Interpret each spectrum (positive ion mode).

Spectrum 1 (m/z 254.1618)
254.162   6% (precursor)
237.128   2%
197.116   3%
196.112   7%
195.114   100% (C10H15N2O2+ loss of CH5N3)
194.123   7%
193.099   3%
185.055   2%
168.115   4%
167.121   17%
165.070   2%
154.078   5%
153.067   1%
152.114   2%
151.086   1%
129.104   2%
126.076   3%
125.074   17%
122.097   1%
114.057   2%
110.076   2%
109.082   1%
99.084   2%
98.062   6%
82.069   2%
81.043   2%
71.053   2%
70.063   2%
Annotation: [M+H]+ of C11H19N5O2; a weak lead is Verpacamide A, NC(N)=NCCCC1NC(=O)C2CCCN2C1=O or something close to it. Estimated probability 0.67. RT 0.6 min.
Chance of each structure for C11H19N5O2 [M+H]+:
Verpacamide A, NC(N)=NCCCC1NC(=O)C2CCCN2C1=O (67%)
none of these (33%)

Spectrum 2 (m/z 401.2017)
383.356   7%
334.163   6% (C13H24N3O7+ loss of C4H5N)
311.153   5%
303.127   15% (C11H19N4O6+ loss of C6H10O)
302.135   100% (C12H20N3O6+ loss of C5H9NO)
235.112   5%
226.101   4% (C6H16N3O6+)
205.079   9%
197.124   6% (C5H17N4O4+)
185.089   7%
181.104   5%
170.124   6%
169.130   19%
159.072   15%
155.081   21% (C7H11N2O2+)
142.050   4%
140.090   6%
130.046   8%
127.087   6% (C6H11N2O+)
72.081   7% (C4H10N+)
70.059   8%
Annotation: Likely formula C17H28N4O7 ([M+H]+, ion C17H29N4O7+). This scan alone may not settle the call. Estimated probability 0.82. RT 1.3 min.
Chance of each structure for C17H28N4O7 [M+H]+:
CC(C)C(N)C(=O)N1CCCC1C(=O)NCC(=O)NC(CCC(=O)O)C(=O)O (in silico) (16%)
none of these (84%)

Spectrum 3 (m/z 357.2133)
355.190   6%
337.247   6%
275.081   9%
258.088   7%
248.110   11%
245.126   24%
244.128   100% (C10H18N3O4+)
239.147   7%
229.154   10% (C11H21N2O3+)
228.128   7%
227.105   8%
209.086   9% (C5H13N4O5+)
208.101   7%
198.065   9%
185.167   6% (C10H21N2O+)
185.106   6% (C12H13N2+)
183.157   6%
172.109   9% (C7H14N3O2+)
148.084   7%
147.079   67%
134.075   7%
132.097   7%
130.051   11% (C5H8NO3+)
129.103   8% (C6H13N2O+)
126.997   5%
118.087   8% (C5H12NO2+)
86.096   8% (C5H12N+)
70.066   27% (C4H8N+)
Annotation: [M+H]+ of C16H28N4O5; a weak lead is Ile-Pro-Gln, CCC(C)C(N)C(=O)N1CCCC1C(=O)NC(CCC(N)=O)C(=O)O or something close to it. Estimated probability 0.52. RT 1.7 min.
Chance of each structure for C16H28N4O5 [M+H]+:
Ile-Pro-Gln, CCC(C)C(N)C(=O)N1CCCC1C(=O)NC(CCC(N)=O)C(=O)O (38%)
Leu-Pro-Gln, CC(C)CC(N)C(=O)N1CCCC1C(=O)NC(CCC(N)=O)C(=O)O (20%)
none of these (42%)

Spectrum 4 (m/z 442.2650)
329.183   1%
328.144   1%
272.172   1%
248.111   2%
244.128   5% (C10H18N3O4+)
231.118   9%
230.115   100%
229.159   1%
227.106   2%
214.094   3%
213.088   13%
211.144   3%
197.124   2%
185.165   13% (C10H21N2O+)
185.092   1%
173.128   4%
170.133   1%
167.079   1%
147.075   1%
133.060   6% (C4H9N2O3+)
120.076   1%
117.037   1%
115.087   1%
87.100   2%
87.056   3%
86.097   8% (C5H12N+)
84.091   1%
70.066   11% (C4H8N+)
Annotation: Likely formula C20H35N5O6 ([M+H]+, ion C20H36N5O6+). Estimated probability 0.78. RT 1.8 min.
Chance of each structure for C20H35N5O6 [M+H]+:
CCC(C)C(N)C(=O)NC(C(=O)N1CCCC1C(=O)NC(CC(N)=O)C(=O)O)C(C)C (in silico) (10%)
CC(C)CC(N)C(=O)NC(C(=O)N1CCCC1C(=O)NC(CC(N)=O)C(=O)O)C(C)C (in silico) (5%)
none of these (85%)

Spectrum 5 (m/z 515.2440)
465.245   4%
449.203   3%
410.234   3%
408.145   5%
385.232   4%
312.167   4%
303.145   5%
302.137   100%
299.074   3%
284.126   7% (C12H18N3O5+)
274.142   3%
261.078   3%
256.130   5% (C11H18N3O4+)
252.143   3%
244.147   6% (C14H18N3O+)
230.126   3%
225.135   3%
214.118   4% (C9H16N3O3+)
205.085   14%
187.133   3%
186.126   22% (C13H16N+)
155.083   14% (C7H11N2O2+)
148.061   4%
141.106   5%
139.089   3%
127.095   7%
109.088   4%
70.071   13%
Annotation: Likely formula C21H34N6O9 ([M+H]+, ion C21H35N6O9+). Class: Carboxylic acids and derivatives. This scan alone may not settle the call. Estimated probability 0.84. RT 1.8 min.
Chance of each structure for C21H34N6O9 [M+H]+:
CC(C)C(NC(=O)C(N)CC(N)=O)C(=O)N1CCCC1C(=O)NCC(=O)NC(CCC(=O)O)C(=O)O (in silico) (17%)
none of these (83%)

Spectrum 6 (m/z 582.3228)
465.240   18% (C22H33N4O7+)
369.203   7%
368.185   26%
365.158   7%
355.155   7% (C10H23N6O8+)
352.166   9%
351.167   9% (C16H23N4O5+)
350.189   12% (C14H28N3O7+)
343.232   20%
337.164   7%
333.151   15%
326.211   10%
325.229   7%
316.132   9%
307.175   8%
267.141   7%
244.121   10% (C12H14N5O+)
240.135   31% (C11H18N3O3+)
239.146   17%
226.073   8%
219.084   10%
215.141   100%
156.078   7%
146.098   7% (C10H12N+)
130.110   12%
129.103   82% (C6H13N2O+)
101.105   6%
84.081   18% (C5H10N+)
Annotation: Likely formula C26H43N7O8 ([M+H]+, ion C26H44N7O8+). This scan alone may not settle the call. Estimated probability 0.86. RT 1.8 min.

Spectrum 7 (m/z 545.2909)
515.780   7%
426.240   6% (C17H36N3O9+)
332.137   8% (C14H22NO8+)
331.163   20% (C13H23N4O6+)
316.186   17%
314.154   8% (C10H24N3O8+)
313.152   8%
299.173   7%
287.130   10%
285.158   10%
272.150   10%
264.141   7%
244.143   11% (C14H18N3O+)
235.093   7%
231.122   16%
230.112   79% (C9H16N3O4+)
216.137   17%
215.142   100%
213.094   10%
202.112   7%
199.101   22%
195.073   21% (C4H11N4O5+)
188.110   7%
185.095   12%
171.112   14% (C8H15N2O2+)
153.099   9%
119.087   21% (C9H11+)
86.096   11% (C5H12N+)
Annotation: Likely formula C23H40N6O9 ([M+H]+, ion C23H41N6O9+). This scan alone may not settle the call. Estimated probability 0.81. RT 1.9 min.
Chance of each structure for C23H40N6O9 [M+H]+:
CC(C)C(NC(=O)C1CCCN1C(=O)C(NC(=O)C(CCC(N)=O)NC(=O)C(N)C(C)O)C(C)O)C(=O)O (in silico) (15%)
none of these (85%)

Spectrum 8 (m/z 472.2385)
455.234   12%
454.228   52% (C20H32N5O7+ loss of H2O)
359.146   8% (C15H23N2O8+)
356.151   13%
355.164   29%
345.190   12%
344.177   13% (C10H26N5O8+)
338.130   19% (C10H20N5O8+)
337.157   8% (C13H25N2O8+)
326.172   8% (C15H24N3O5+)
261.125   7%
248.101   7%
229.117   39% (C10H17N2O4+)
228.106   8% (C7H18NO7+)
227.107   20% (C15H15O2+)
210.095   16%
209.096   29% (C15H13O+)
208.108   74% (C10H14N3O2+)
199.111   14% (C14H15O+)
184.110   8% (C13H14N+)
183.114   43% (C9H15N2O2+)
181.097   100% (C9H13N2O2+)
180.114   51% (C9H14N3O+)
169.095   10%
147.070   8%
102.058   9%
84.046   13% (C4H6NO+)
83.060   9% (C4H7N2+)
Annotation: Likely formula C20H33N5O8 ([M+H]+, ion C20H34N5O8+). This scan alone may not settle the call. Estimated probability 0.71. RT 1.9 min.

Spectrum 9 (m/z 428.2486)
382.197   5% (C18H28N3O6+ loss of CH6N2)
373.155   5%
315.165   8% (C13H23N4O5+)
314.173   22%
304.989   6%
298.137   5% (C13H20N3O5+)
271.173   5% (C12H23N4O3+)
259.103   7% (C9H15N4O5+)
246.162   7% (C14H20N3O+)
244.131   100% (C10H18N3O4+)
237.125   7%
229.155   7% (C11H21N2O3+)
227.103   6% (C10H15N2O4+)
217.115   29%
213.087   6% (C9H13N2O4+)
211.143   16% (C11H19N2O2+)
203.098   16%
198.114   6% (C10H16NO3+)
189.082   6%
187.084   6% (C6H11N4O3+)
185.093   11% (C8H13N2O3+)
183.120   7%
167.079   7%
157.179   5%
148.076   6% (C9H10NO+)
147.077   21% (C5H11N2O3+)
116.073   7%
70.066   20% (C4H8N+)
Annotation: Likely formula C19H33N5O6 ([M+H]+, ion C19H34N5O6+). This scan alone may not settle the call. Estimated probability 0.83. RT 1.9 min.
Chance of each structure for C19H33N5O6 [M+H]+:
CCC(C)C(NC(=O)C(C)N)C(=O)N1CCCC1C(=O)NC(CCC(N)=O)C(=O)O (in silico) (11%)
CC(C)CC(NC(=O)C(C)N)C(=O)N1CCCC1C(=O)NC(CCC(N)=O)C(=O)O (in silico) (7%)
none of these (82%)

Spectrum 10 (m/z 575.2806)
529.156   9%
448.258   11% (C22H34N5O5+)
439.141   10%
432.223   21% (C21H30N5O5+)
429.222   18%
428.215   100%
411.202   11%
342.179   13%
331.162   27%
323.171   16%
314.149   9%
246.131   10%
245.130   45%
244.123   8% (C5H18N5O6+)
240.144   8%
234.110   24%
230.126   8% (C8H16N5O3+)
229.150   14%
227.109   18%
226.117   22% (C10H16N3O3+)
217.135   94% (C13H17N2O+)
216.102   22% (C13H14NO2+)
199.098   9%
195.098   9%
167.120   9%
147.078   8% (C5H11N2O3+)
120.081   19% (C8H10N+)
116.067   9%
Annotation: [M+H]+ of C27H38N6O8; a weak lead is NC(=O)CCC(NC(=O)C1CCCN1C(=O)C1CCCN1C(=O)C(N)Cc1ccccc1)C(=O)NC(CO)C(=O)O or something close to it. This scan alone may not settle the call. Estimated probability 0.67. RT 2.0 min.
Chance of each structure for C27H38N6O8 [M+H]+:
NC(=O)CCC(NC(=O)C1CCCN1C(=O)C1CCCN1C(=O)C(N)Cc1ccccc1)C(=O)NC(CO)C(=O)O (67%)
none of these (33%)

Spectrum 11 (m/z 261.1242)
244.201   10%
234.117   6%
233.128   8% (C13H17N2O2+ loss of CO)
218.952   7%
199.044   9%
188.108   12% (C12H14NO+ loss of C2H3NO2)
186.088   6%
173.089   8%
156.102   9% (C8H14NO2+)
155.081   45% (C7H11N2O2+)
154.073   30%
147.054   9% (C8H7N2O+)
145.052   10%
144.040   9%
137.072   13% (C7H9N2O+)
136.077   87% (C8H10NO+)
129.104   7% (C6H13N2O+)
126.037   7%
120.071   12%
119.052   23%
114.060   23%
109.075   7% (C6H9N2+)
108.052   6%
107.050   100% (C7H7O+)
106.074   7%
98.058   12% (C5H8NO+)
91.058   21%
79.054   9% (C6H7+)
Annotation: [M+H]+ of C14H16N2O3; probably cyclo(tyrosyl-prolyl), O=C1NC(Cc2ccc(O)cc2)C(=O)N2CCCC12 or a near isomer. Estimated probability 0.79. RT 2.0 min.
Chance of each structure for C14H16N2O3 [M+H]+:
cyclo(tyrosyl-prolyl), O=C1NC(Cc2ccc(O)cc2)C(=O)N2CCCC12 (79%)
none of these (21%)

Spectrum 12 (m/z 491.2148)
342.177   34% (C17H28NO4S+)
341.182   91%
337.130   12%
335.330   11%
273.129   11%
263.081   21%
258.140   11%
245.127   45% (C14H17N2O2+)
244.129   89% (C10H18N3O4+)
235.113   11%
230.163   26%
229.152   100% (C11H21N2O3+)
217.134   16%
213.137   10%
211.156   10% (C10H19N4O+)
206.102   10%
201.118   11% (C8H17N4S+)
199.072   33% (C8H11N2O4+)
195.107   15%
183.054   14%
182.049   56% (C5H12NO4S+)
181.096   12% (C9H13N2O2+)
171.069   19% (C6H11N4S+)
164.036   11% (C5H10NO3S+)
154.051   10% (C7H8NO3+)
147.081   21% (C10H11O+)
120.084   45% (C5H14NS+)
70.067   23%
Annotation: Likely formula C20H34N4O8S ([M+H]+, ion C20H35N4O8S+). This scan alone may not settle the call. Estimated probability 0.83. RT 2.0 min.

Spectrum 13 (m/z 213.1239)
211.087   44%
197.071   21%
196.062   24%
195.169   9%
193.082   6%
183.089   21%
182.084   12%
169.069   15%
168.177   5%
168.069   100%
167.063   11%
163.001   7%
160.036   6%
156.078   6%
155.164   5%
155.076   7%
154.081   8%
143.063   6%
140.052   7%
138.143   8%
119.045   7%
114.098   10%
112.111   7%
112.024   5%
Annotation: Ion formula probably C10H17N2O3+. May be an in-source fragment. Some main peaks are unassigned, so the spectrum may be mixed. RT 2.0 min.

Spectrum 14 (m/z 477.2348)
413.251   10%
370.218   8%
347.187   8%
322.087   7%
279.126   7% (C12H23O5S+)
264.077   7%
258.089   7%
254.111   7%
249.091   15%
237.124   8%
230.156   18%
229.155   100% (C11H21N2O3+)
228.138   14% (C15H18NO+)
214.054   23% (C9H12NO3S+)
196.105   7%
185.093   14% (C8H13N2O3+)
184.076   9%
168.063   12%
167.082   10% (C8H11N2O2+)
163.083   6% (C4H11N4O3+)
157.097   44% (C7H13N2O2+)
151.064   45%
150.057   8%
144.094   7%
141.103   8% (C7H13N2O+)
124.039   11% (C6H6NO2+)
87.050   7%
70.066   8% (C4H8N+)
Annotation: Likely formula C20H36N4O7S ([M+H]+, ion C20H37N4O7S+). This scan alone may not settle the call. Estimated probability 0.74. RT 2.0 min.

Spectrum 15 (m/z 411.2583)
376.165   5%
362.435   6%
344.011   6%
305.107   6%
258.124   5%
240.065   5%
238.025   6%
229.150   6%
228.090   5%
227.103   7% (C10H15N2O4+)
226.083   5% (C9H12N3O4+)
215.132   8%
214.124   8%
213.123   100% (C10H17N2O3+)
210.037   6%
199.139   5%
195.116   6% (C15H15+)
194.093   6% (C9H12N3O2+)
185.159   5%
183.160   5% (C9H19N4+)
171.145   9%
153.106   5%
149.079   5%
147.070   5%
116.070   15% (C5H10NO2+)
112.111   5% (C7H14N+)
72.086   6%
70.066   17% (C4H8N+)
Annotation: [M+H]+ of C20H34N4O5; probably CC(C)C(N)C(=O)NC(C(=O)N1CCCC1C(=O)N1CCCC1C(=O)O)C(C)C or a near isomer. Estimated probability 0.71. RT 2.0 min.
Chance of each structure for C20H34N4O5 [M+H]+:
CC(C)C(N)C(=O)NC(C(=O)N1CCCC1C(=O)N1CCCC1C(=O)O)C(C)C (71%)
none of these (29%)

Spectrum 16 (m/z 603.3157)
603.315   6% (precursor)
505.247   1%
504.243   3%
457.248   2%
408.203   1%
407.192   6%
360.194   3%
342.184   1%
261.124   5% (C14H17N2O3+)
246.134   1%
245.132   9%
244.131   100%
233.130   4% (C13H17N2O2+)
228.105   1%
227.103   4%
198.132   2%
197.129   12% (C10H17N2O2+)
169.134   7% (C9H17N2O+)
147.077   13% (C5H11N2O3+)
136.076   5% (C8H10NO+)
130.052   2%
70.065   3%
Annotation: [M+H]+ of C29H42N6O8; probably CC(C)C(N)C(=O)N1CCCC1C(=O)NC(Cc1ccc(O)cc1)C(=O)N1CCCC1C(=O)NC(CCC(N)=O)C(=O)O or a near isomer. Estimated probability 0.78. RT 2.1 min.
Chance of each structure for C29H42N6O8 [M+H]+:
CC(C)C(N)C(=O)N1CCCC1C(=O)NC(Cc1ccc(O)cc1)C(=O)N1CCCC1C(=O)NC(CCC(N)=O)C(=O)O (78%)
none of these (22%)

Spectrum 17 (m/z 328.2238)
322.172   8%
321.188   4%
230.161   8%
229.155   74% (C11H21N2O3+ loss of C5H9NO)
226.112   4%
216.145   12%
215.139   100% (C10H19N2O3+)
213.121   10% (C10H17N2O3+)
208.112   7%
207.100   6%
197.137   3%
191.033   6%
185.170   4%
183.148   17% (C10H19N2O+)
181.105   4%
172.042   4%
169.134   6% (C9H17N2O+)
165.026   3%
161.070   3%
147.024   4%
132.046   5% (C8H6NO+)
118.085   4%
110.069   4%
100.069   3%
86.097   11% (C5H12N+)
84.047   3%
71.072   3%
70.066   41% (C4H8N+)
Annotation: [M+H]+ of C16H29N3O4; a weak lead is Ile-Pro-Val, CCC(C)C(N)C(=O)N1CCCC1C(=O)NC(C(=O)O)C(C)C or something close to it. Estimated probability 0.50. RT 2.2 min.
Chance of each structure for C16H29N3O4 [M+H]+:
Diprotin B, CC(C)CC(NC(=O)C1CCCN1C(=O)C(N)C(C)C)C(=O)O (9%)
CCC(C)C(NC(=O)C1CCCN1C(=O)C(N)C(C)C)C(=O)O (5%)
Ile-Pro-Val, CCC(C)C(N)C(=O)N1CCCC1C(=O)NC(C(=O)O)C(C)C (4%)
none of these (82%)

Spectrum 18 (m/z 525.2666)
523.194   5%
519.231   6%
432.726   6%
396.231   6%
360.193   7% (C19H26N3O4+)
357.215   9%
355.146   6% (C16H23N2O7+)
314.171   19%
296.192   8% (C10H26N5O5+)
293.205   5%
292.213   7%
282.157   6%
269.109   5%
245.133   8%
244.128   100% (C10H18N3O4+)
226.111   13% (C12H12N5+)
223.048   11%
217.120   9%
213.124   5% (C10H17N2O3+)
189.082   6%
183.150   6% (C10H19N2O+)
172.076   5% (C11H10NO+)
148.077   5%
147.074   17%
127.076   5% (C7H11O2+)
120.078   5%
110.076   5%
87.056   5% (C3H7N2O+)
Annotation: Likely formula C23H36N6O8 ([M+H]+, ion C23H37N6O8+). This scan alone may not settle the call. Estimated probability 0.81. RT 2.2 min.

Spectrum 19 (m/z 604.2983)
604.300   17% (precursor)
490.240   15%
489.236   64% (C24H33N4O7+)
461.239   15%
441.237   24%
423.230   7%
390.161   7%
361.200   9%
360.195   58%
344.187   9% (C20H26NO4+)
342.182   18% (C19H24N3O3+)
327.180   17%
326.172   100%
298.176   7%
262.126   32%
261.124   97% (C14H17N2O3+)
245.121   9%
244.127   20%
233.131   66%
229.120   16%
228.107   12%
227.103   89% (C10H15N2O4+)
201.124   13% (C9H17N2O3+)
197.130   80%
169.134   60% (C9H17N2O+)
136.077   51% (C8H10NO+)
116.071   13% (C5H10NO2+)
70.067   12% (C4H8N+)
Annotation: [M+H]+ of C29H41N5O9; probably beta-casochemotide-1, CC(C)C(NC(=O)C1CCCN1C(=O)C(N)Cc1ccc(O)cc1)C(=O)NC(CCC(=O)O)C(=O)N1CCCC1C(=O)O or a near isomer. Estimated probability 0.73. RT 2.3 min.
Chance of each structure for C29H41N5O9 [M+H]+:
beta-casochemotide-1, CC(C)C(NC(=O)C1CCCN1C(=O)C(N)Cc1ccc(O)cc1)C(=O)NC(CCC(=O)O)C(=O)N1CCCC1C(=O)O (73%)
none of these (27%)

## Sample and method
Species: Pseudomonas aeruginosa
Mass spectrometer: microTOF LC
Strain: PA14
Extract: ethyl acetate/methanol
Genotype: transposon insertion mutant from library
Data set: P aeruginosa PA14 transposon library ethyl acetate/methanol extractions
Keywords: proteomics
Repository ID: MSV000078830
